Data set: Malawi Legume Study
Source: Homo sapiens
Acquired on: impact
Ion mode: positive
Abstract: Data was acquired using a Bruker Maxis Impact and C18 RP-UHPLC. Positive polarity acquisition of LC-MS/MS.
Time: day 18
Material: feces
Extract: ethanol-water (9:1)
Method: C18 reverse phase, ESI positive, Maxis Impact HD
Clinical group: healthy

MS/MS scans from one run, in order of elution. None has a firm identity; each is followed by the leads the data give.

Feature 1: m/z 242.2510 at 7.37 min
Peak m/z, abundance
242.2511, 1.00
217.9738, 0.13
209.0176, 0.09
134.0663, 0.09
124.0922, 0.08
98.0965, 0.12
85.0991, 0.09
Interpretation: Ion formula probably C15H32NO+. This scan alone may not settle the call.

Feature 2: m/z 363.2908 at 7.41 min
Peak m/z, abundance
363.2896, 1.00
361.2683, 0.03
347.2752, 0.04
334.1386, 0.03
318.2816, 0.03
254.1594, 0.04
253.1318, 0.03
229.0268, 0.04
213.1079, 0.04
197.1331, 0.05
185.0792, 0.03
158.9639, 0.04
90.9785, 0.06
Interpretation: Ion formula probably C21H40NaO3+. Another ion of the same compound would help confirm this.

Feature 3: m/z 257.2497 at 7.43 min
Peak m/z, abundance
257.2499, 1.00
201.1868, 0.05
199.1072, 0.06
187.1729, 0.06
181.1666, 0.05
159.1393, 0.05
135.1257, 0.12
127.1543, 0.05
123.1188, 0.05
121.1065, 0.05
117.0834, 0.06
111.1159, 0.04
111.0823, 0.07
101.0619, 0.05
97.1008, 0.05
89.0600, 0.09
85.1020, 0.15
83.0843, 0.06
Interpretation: Ion formula probably C16H33O2+.

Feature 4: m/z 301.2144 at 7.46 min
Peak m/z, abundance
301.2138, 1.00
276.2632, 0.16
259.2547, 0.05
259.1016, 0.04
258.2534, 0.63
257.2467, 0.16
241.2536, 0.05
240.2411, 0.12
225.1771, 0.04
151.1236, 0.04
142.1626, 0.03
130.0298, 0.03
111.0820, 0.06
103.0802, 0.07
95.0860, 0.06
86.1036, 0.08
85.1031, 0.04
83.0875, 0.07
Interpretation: Ion formula probably C20H29O2+. This scan alone may not settle the call. Some main peaks are unassigned, so the spectrum may be mixed.

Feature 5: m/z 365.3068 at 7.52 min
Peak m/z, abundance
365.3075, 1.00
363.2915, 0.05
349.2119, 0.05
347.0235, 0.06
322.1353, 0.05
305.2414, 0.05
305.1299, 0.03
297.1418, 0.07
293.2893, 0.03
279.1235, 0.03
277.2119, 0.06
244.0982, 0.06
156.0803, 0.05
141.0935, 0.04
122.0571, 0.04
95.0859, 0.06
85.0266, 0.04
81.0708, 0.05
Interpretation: Ion formula C23H41O3+; adduct and structure open. This scan alone may not settle the call.

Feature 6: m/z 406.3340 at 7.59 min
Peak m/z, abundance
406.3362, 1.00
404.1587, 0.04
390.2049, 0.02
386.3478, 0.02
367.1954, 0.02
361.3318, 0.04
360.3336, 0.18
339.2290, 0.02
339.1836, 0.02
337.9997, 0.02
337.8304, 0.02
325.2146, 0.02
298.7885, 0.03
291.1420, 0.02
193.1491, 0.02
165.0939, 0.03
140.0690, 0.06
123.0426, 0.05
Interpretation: Ion formula C25H44NO3+; adduct and structure open. This scan alone may not settle the call.

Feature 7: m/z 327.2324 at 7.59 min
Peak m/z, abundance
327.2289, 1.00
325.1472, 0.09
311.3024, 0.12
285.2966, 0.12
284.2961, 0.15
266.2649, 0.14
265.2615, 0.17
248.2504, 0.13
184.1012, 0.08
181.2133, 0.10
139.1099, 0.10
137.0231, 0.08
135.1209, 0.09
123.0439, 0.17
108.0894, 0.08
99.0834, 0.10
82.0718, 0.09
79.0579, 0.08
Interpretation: Ion formula probably C20H32NaO2+. Another ion of the same compound would help confirm this.

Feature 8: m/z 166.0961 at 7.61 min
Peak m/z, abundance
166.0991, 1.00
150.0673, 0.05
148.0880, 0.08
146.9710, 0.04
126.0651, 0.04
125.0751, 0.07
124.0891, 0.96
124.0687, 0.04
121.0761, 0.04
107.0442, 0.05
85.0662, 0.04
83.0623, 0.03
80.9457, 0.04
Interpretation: C8H12N3O+; most likely C8H11N3O as [M+H]+. No structure assigned.
